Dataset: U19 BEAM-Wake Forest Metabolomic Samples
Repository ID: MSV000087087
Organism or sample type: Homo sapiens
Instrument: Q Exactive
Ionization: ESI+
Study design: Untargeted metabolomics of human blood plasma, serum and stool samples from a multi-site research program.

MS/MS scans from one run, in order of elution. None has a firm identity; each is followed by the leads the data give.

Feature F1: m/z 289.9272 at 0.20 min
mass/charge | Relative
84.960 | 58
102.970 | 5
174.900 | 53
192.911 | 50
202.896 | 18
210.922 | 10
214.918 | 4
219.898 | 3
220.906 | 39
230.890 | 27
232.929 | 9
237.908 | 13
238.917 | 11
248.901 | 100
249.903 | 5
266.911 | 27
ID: Likely inorganic or metal-containing ion. Confidence 0.80.

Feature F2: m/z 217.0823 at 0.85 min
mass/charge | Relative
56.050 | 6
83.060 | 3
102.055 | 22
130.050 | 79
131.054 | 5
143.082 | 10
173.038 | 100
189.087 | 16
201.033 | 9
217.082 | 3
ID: The ion is C8H13N2O5+. Confidence 0.98.
Peaks: 56.050 = C3H6N+; 102.055 = C4H8NO2+; 130.050 = C5H8NO3+ loss of C3H5NO2; 143.082 = C6H11N2O2+ loss of C2H2O3; 189.087 = C7H13N2O4+ loss of CO; 217.082 = C8H13N2O5+ (precursor)

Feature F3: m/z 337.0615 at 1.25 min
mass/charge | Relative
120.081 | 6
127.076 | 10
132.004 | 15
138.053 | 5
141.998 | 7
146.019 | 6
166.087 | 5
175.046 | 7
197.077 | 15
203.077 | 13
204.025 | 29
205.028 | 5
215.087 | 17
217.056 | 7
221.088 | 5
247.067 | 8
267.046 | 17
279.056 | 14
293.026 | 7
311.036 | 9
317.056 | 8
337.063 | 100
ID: Losses from the precursor: HF to 317.056. By mass alone: 166.087 C9H12NO2+, 127.076 C7H11O2+, 120.081 C8H10N+. Often a marker: 120.081 (phenylalanine immonium); isomers are possible. No confident formula. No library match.

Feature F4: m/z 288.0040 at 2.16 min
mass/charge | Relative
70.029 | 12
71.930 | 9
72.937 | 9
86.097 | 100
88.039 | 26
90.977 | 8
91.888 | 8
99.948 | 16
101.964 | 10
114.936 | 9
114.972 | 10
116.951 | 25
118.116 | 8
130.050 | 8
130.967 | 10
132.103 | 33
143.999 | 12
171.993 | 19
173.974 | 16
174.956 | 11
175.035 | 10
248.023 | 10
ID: Likely iron adduct ion: FeC8H12N2O6+. Confidence 0.61.

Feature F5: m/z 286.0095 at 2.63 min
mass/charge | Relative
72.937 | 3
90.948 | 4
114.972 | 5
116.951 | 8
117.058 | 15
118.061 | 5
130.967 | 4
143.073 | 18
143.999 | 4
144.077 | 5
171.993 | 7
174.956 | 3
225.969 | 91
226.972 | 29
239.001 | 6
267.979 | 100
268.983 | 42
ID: Likely inorganic or metal-containing ion. Confidence 0.80.

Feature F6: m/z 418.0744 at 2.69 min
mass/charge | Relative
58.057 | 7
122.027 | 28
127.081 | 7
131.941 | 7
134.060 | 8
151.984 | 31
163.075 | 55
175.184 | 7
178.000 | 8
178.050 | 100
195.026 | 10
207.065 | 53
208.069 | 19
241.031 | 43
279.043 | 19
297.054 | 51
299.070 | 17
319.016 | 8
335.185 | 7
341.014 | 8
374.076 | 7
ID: Candidate ion formulas, none certain: C15H20N3O7S2+ (score 0.58, explains 77%). Top candidate: [M+H]+ of C15H19N3O7S2. If C15H20N3O7S2+: main product ions: 299.070 C12H15N2O5S+, 297.054 C12H13N2O5S+, 279.043 C12H11N2O4S+, 241.031 C6H13N2O4S2+, 207.065 C11H11O4+, 178.050 C9H8NO3+, 178.000 C5H8NO2S2+, 163.075 C10H11O2+, 134.060 C8H8NO+, 122.027 C3H8NO2S+. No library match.

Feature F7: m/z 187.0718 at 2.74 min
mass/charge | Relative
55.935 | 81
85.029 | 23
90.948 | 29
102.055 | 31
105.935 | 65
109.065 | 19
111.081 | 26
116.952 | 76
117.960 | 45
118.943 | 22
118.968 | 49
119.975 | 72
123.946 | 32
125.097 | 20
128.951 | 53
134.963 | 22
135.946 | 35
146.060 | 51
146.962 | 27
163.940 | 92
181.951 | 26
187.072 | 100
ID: By mass alone: 111.081 C7H11O+, 109.065 C7H9O+, 102.055 C4H8NO2+, 85.029 C4H5O2+. No confident formula. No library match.

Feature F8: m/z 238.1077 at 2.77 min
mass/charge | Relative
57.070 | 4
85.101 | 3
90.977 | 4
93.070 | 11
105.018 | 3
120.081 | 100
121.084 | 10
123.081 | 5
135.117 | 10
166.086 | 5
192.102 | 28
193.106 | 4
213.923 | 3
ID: [M+H]+ of C12H15NO4; best candidate, uncertain: N-lactoyl-phenylalanine, CC(O)C(=O)NC(Cc1ccccc1)C(=O)O. Confidence 0.56.
Peaks: 93.070 = C7H9+; 120.081 = C8H10N+; 123.081 = C8H11O+; 135.117 = C10H15+; 166.086 = C9H12NO2+ loss of C3H4O2; 192.102 = C11H14NO2+ loss of CH2O2
Candidates for C12H15NO4 [M+H]+, with the chance of each: N-lactoyl-phenylalanine, CC(O)C(=O)NC(Cc1ccccc1)C(=O)O 56%; 3-hydroxypropionyl phenylalanine, O=C(CCO)NC(Cc1ccccc1)C(=O)O 7%; other 37%

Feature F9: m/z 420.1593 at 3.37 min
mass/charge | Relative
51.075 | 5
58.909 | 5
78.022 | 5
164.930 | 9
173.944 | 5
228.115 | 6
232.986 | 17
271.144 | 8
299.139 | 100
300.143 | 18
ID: Ion C20H26N3O5S+, likely [M+H]+ of C20H25N3O5S; structure open. Confidence 0.74.
Peaks: 271.144 = C16H19N2O2+; 299.139 = C17H19N2O3+

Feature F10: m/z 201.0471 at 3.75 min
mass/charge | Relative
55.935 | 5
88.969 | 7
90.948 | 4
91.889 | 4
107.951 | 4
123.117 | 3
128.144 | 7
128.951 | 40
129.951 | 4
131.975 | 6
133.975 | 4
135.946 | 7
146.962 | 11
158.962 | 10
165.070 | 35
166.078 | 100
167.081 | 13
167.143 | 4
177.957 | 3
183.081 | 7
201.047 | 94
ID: Best ion formula, uncertain: C13H10Cl+. This spectrum alone may not be enough to confirm it. Confidence 0.81.
Peaks: 165.070 = C13H9+ loss of HCl; 166.078 = C13H10+•; 201.047 = C13H10Cl+ (precursor)
Candidates for C13H11ClO [M+H-H2O]+, with the chance of each: 4-Chlorobenzhydrol, OC(c1ccccc1)c1ccc(Cl)cc1 27%; (2-chlorophenyl)(phenyl)methanol, OC(c1ccccc1)c1ccccc1Cl 11%; (3-chlorophenyl)-phenylmethanol, OC(c1ccccc1)c1cccc(Cl)c1 3%; other 59%

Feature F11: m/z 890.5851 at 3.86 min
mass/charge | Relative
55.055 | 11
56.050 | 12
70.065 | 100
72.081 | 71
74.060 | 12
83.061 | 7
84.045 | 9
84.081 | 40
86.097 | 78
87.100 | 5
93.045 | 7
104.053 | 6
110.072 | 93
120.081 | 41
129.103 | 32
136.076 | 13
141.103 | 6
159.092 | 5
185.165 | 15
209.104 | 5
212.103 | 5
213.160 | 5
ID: By mass alone: 159.092 C10H11N2+, 141.103 C7H13N2O+, 136.076 C8H10NO+, 129.103 C6H13N2O+, 120.081 C8H10N+, 110.072 C5H8N3+, 93.045 C5H5N2+, 86.097 C5H12N+, 84.081 C5H10N+, 84.045 C4H6NO+, 83.061 C4H7N2+, 74.060 C3H8NO+, 72.081 C4H10N+, 70.065 C4H8N+, 56.050 C3H6N+, 55.055 C4H7+. Often a marker: 120.081 (phenylalanine immonium), 110.072 (histidine immonium), 86.097 (leucine or isoleucine immonium); isomers are possible. No confident formula. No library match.

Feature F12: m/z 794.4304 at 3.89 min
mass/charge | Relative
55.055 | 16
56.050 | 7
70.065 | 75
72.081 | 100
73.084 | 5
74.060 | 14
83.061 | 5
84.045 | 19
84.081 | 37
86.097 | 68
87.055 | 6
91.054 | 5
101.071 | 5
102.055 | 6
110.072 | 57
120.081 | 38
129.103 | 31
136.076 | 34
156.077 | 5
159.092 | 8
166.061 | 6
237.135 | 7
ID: By mass alone: 159.092 C10H11N2+, 136.076 C8H10NO+, 129.103 C6H13N2O+, 120.081 C8H10N+, 110.072 C5H8N3+, 102.055 C4H8NO2+, 101.071 C4H9N2O+, 87.055 C3H7N2O+, 86.097 C5H12N+, 84.081 C5H10N+, 84.045 C4H6NO+, 74.060 C3H8NO+, 72.081 C4H10N+, 70.065 C4H8N+, 56.050 C3H6N+, 55.055 C4H7+. Often a marker: 136.076 (tyrosine immonium), 120.081 (phenylalanine immonium), 110.072 (histidine immonium); isomers are possible. No confident formula. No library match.

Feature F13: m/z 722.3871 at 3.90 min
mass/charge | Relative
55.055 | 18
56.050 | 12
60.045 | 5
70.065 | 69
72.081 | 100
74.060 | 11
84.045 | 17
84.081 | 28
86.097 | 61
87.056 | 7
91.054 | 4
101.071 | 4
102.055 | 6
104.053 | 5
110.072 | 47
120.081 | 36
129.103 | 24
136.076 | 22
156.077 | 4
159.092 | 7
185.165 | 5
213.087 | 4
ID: By mass alone: 159.092 C10H11N2+, 136.076 C8H10NO+, 129.103 C6H13N2O+, 120.081 C8H10N+, 110.072 C5H8N3+, 102.055 C4H8NO2+, 87.056 C3H7N2O+, 86.097 C5H12N+, 84.081 C5H10N+, 84.045 C4H6NO+, 74.060 C3H8NO+, 72.081 C4H10N+, 70.065 C4H8N+, 56.050 C3H6N+, 55.055 C4H7+. Often a marker: 136.076 (tyrosine immonium), 120.081 (phenylalanine immonium), 110.072 (histidine immonium); isomers are possible. No confident formula. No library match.

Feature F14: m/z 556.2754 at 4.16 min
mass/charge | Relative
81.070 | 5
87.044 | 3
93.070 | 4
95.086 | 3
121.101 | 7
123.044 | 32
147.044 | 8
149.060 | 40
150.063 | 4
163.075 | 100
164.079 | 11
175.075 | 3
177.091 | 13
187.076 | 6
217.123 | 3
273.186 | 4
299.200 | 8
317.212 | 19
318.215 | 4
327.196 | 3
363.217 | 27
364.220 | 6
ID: Ion C27H42NO11+, likely [M+NH4]+ of C27H38O11; structure open. Confidence 0.87.
Peaks: 81.070 = C6H9+; 121.101 = C9H13+; 123.044 = C7H7O2+; 147.044 = C9H7O2+; 149.060 = C9H9O2+; 163.075 = C10H11O2+; 177.091 = C11H13O2+; 187.076 = C12H11O2+; 299.200 = C20H27O2+; 317.212 = C20H29O3+; 363.217 = C21H31O5+

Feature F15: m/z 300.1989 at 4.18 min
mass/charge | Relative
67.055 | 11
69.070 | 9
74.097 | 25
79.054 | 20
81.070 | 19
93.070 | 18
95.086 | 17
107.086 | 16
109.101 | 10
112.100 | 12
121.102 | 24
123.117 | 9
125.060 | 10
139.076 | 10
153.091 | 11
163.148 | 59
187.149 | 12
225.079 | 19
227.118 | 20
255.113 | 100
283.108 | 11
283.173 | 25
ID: The ion is C16H30NO2S+. This scan alone may not settle the call. Confidence 0.91.
Peaks: 67.055 = C5H7+; 69.070 = C5H9+; 74.097 = C4H12N+; 79.054 = C6H7+; 81.070 = C6H9+; 93.070 = C7H9+; 95.086 = C7H11+; 107.086 = C8H11+; 109.101 = C8H13+; 121.102 = C9H13+; 123.117 = C9H15+; 125.060 = C7H9O2+; 139.076 = C8H11O2+; 153.091 = C9H13O2+; 163.148 = C12H19+; 187.149 = C14H19+; 283.173 = C16H27O2S+ loss of NH3

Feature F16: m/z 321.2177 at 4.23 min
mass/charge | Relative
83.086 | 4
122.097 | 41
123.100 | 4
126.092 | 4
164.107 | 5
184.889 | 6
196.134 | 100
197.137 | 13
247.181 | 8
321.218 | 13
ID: Ion C18H29N2O3+, likely [M+H]+ of C18H28N2O3; structure open. Confidence 0.86.
Peaks: 122.097 = C8H12N+; 126.092 = C7H12NO+; 164.107 = C10H14NO+; 196.134 = C11H18NO2+; 247.181 = C15H23N2O+ loss of C3H6O2; 321.218 = C18H29N2O3+ (precursor)

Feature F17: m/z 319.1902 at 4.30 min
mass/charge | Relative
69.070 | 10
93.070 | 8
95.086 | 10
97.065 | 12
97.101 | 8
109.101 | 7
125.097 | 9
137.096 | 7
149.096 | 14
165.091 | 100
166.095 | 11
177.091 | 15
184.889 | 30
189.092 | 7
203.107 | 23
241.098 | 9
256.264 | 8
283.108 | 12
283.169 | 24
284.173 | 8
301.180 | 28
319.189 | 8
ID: Ion C19H27O4+, likely [M+H]+ of C19H26O4; structure open. Confidence 0.86.
Peaks: 69.070 = C5H9+; 93.070 = C7H9+; 95.086 = C7H11+; 97.065 = C6H9O+; 97.101 = C7H13+; 109.101 = C8H13+; 125.097 = C8H13O+; 137.096 = C9H13O+; 149.096 = C10H13O+; 165.091 = C10H13O2+; 177.091 = C11H13O2+; 189.092 = C12H13O2+; 203.107 = C13H15O2+; 283.169 = C19H23O2+ loss of 2 H2O; 301.180 = C19H25O3+ loss of H2O; 319.189 = C19H27O4+ (precursor)
Candidates for C19H26O4 [M+H]+, with the chance of each: Cc1c(C)c2c(c(C)c1O)C=CC(C)(CCCC(C)C(=O)O)O2 (in silico) 11%; other 89%

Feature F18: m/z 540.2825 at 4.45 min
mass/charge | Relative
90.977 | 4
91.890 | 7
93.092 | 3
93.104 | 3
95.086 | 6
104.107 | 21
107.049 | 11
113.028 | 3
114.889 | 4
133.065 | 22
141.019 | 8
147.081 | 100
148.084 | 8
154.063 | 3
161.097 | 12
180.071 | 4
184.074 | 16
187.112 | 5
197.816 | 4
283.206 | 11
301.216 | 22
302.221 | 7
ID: By mass alone: 141.019 C6H5O4+, 107.049 C7H7O+, 104.107 C5H14NO+, 95.086 C7H11+. Often a marker: 104.107 (choline); isomers are possible. No confident formula. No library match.

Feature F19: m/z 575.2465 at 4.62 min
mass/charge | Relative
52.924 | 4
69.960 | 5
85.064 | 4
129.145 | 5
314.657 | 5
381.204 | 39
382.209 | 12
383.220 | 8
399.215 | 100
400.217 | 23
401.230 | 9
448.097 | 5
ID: Ion C28H40NaO11+, likely [M+Na]+ of C28H40O11; structure open. Confidence 0.76.
Peaks: 85.064 = C5H9O+; 381.204 = C22H30NaO4+; 383.220 = C22H32NaO4+; 399.215 = C22H32NaO5+; 401.230 = C22H34NaO5+

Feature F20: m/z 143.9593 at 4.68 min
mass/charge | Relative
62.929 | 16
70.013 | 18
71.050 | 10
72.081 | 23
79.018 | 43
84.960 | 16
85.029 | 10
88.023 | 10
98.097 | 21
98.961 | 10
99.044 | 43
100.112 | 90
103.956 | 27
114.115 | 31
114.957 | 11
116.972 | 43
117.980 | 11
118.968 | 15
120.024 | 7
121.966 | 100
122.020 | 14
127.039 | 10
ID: Likely inorganic or metal-containing ion. This scan alone may not settle the call. Confidence 0.78.

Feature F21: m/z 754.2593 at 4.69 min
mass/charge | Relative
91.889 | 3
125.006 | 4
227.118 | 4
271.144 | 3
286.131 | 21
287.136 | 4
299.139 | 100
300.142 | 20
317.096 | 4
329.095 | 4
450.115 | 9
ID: Candidate ion formulas, none certain: C38H41N3NaO12+ (score 0.11, explains 84%). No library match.

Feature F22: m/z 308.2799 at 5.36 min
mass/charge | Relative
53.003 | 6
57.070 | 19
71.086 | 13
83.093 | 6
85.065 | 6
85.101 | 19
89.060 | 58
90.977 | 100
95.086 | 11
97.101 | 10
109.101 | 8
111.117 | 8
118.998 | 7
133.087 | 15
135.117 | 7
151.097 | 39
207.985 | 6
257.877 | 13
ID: Ion C16H38NO4+, likely [M+NH4]+ of C16H34O4; structure open. Confidence 0.92.
Peaks: 53.003 = C3HO+; 57.070 = C4H9+; 71.086 = C5H11+; 85.065 = C5H9O+; 85.101 = C6H13+; 95.086 = C7H11+; 97.101 = C7H13+; 109.101 = C8H13+; 111.117 = C8H15+; 135.117 = C10H15+; 151.097 = C6H15O4+
Candidates for C16H34O4 [M+NH4]+, with the chance of each: 2-[2-(2-decoxyethoxy)ethoxy]ethanol, CCCCCCCCCCOCCOCCOCCO 49%; 2-[2-[2-(8-methylnonoxy)ethoxy]ethoxy]ethanol, CC(C)CCCCCCCOCCOCCOCCO 14%; 2-[2-[2-(3-methylnonoxy)ethoxy]ethoxy]ethanol, CCCCCCC(C)CCOCCOCCOCCO 6%; 2-[2-[2-(7-methylnonoxy)ethoxy]ethoxy]ethanol, CCC(C)CCCCCCOCCOCCOCCO 4%; other 27%
